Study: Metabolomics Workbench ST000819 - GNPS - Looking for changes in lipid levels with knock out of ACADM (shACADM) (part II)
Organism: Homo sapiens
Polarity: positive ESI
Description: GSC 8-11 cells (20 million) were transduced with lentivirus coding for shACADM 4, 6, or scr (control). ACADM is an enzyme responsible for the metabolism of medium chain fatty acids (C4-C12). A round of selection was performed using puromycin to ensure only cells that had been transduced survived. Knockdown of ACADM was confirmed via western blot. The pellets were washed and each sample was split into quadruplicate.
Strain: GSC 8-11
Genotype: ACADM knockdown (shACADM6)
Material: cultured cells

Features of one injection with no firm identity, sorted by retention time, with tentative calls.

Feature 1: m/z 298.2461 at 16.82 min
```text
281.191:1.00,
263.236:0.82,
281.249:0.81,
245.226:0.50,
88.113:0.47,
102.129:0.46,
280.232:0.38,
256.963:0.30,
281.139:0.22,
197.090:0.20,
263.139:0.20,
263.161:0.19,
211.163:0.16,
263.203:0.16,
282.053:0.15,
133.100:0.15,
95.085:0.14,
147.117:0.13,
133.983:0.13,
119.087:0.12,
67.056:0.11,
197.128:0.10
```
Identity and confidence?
By mass alone: 95.085 C7H11+.

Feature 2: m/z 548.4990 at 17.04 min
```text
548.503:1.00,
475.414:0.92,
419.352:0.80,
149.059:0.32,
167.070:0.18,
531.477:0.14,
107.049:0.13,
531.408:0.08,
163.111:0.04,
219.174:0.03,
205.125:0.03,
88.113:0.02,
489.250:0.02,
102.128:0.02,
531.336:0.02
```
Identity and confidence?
Likely Irganox 1076, CCCCCCCCCCCCCCCCCCOC(=O)CCc1cc(C(C)(C)C)c(O)c(C(C)(C)C)c1 or a close isomer (C35H62O3, [M+NH4]+). (p = 0.87).
Fragment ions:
107.049 = C7H7O+
149.059 = C9H9O2+
167.070 = C9H11O3+
419.352 = C27H47O3+
475.414 = C31H55O3+ (loss of C4H11N)
531.477 = C35H63O3+ (loss of NH3)
548.503 = precursor
Candidates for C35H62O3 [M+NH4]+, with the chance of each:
Irganox 1076, CCCCCCCCCCCCCCCCCCOC(=O)CCc1cc(C(C)(C)C)c(O)c(C(C)(C)C)c1, p=39%
octadecyl 3-(2,3-ditert-butyl-4-hydroxyphenyl)propanoate, CCCCCCCCCCCCCCCCCCOC(=O)CCc1ccc(O)c(C(C)(C)C)c1C(C)(C)C, p=3%
other, p=58%

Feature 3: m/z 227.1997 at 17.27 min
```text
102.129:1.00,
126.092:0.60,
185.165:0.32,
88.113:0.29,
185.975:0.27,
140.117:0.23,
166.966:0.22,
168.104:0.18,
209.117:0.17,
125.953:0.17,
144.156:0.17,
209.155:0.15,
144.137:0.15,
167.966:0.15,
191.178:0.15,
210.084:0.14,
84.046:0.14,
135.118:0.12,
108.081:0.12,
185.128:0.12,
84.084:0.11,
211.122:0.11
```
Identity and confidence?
Tentative composition C14H27O2+. This spectrum alone may not be enough to confirm it.

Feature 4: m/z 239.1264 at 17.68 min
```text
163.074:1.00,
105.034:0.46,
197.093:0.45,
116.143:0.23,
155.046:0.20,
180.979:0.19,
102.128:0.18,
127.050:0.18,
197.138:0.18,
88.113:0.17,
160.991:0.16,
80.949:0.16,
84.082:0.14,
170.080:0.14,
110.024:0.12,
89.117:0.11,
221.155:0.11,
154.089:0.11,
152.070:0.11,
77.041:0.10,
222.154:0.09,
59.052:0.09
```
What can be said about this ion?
By mass alone: 102.128 C6H16N+, 88.113 C5H14N+.

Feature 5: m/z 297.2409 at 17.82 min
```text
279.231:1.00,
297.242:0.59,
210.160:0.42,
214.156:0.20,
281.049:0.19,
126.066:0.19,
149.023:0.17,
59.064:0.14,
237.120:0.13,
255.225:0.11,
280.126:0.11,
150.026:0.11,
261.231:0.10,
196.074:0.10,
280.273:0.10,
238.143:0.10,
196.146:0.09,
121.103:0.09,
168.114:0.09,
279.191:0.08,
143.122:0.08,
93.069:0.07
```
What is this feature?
The ion is C18H33O3+. This scan alone may not settle the call.

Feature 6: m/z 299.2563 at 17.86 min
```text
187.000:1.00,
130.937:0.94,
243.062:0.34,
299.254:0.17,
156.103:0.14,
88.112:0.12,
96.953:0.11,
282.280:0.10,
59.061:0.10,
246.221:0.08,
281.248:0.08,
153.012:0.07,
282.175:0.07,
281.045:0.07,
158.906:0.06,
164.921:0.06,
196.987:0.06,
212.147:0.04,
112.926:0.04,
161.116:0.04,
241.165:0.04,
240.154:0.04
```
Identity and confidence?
By mass alone: 88.112 C5H14N+, 59.061 C2H7N2+.

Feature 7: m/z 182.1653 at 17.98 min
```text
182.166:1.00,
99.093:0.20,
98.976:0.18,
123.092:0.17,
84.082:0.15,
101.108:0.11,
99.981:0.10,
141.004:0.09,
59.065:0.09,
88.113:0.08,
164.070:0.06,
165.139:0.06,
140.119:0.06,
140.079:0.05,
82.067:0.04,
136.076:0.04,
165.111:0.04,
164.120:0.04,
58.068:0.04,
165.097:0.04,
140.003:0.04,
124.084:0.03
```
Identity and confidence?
Tentative composition C10H20N3+.
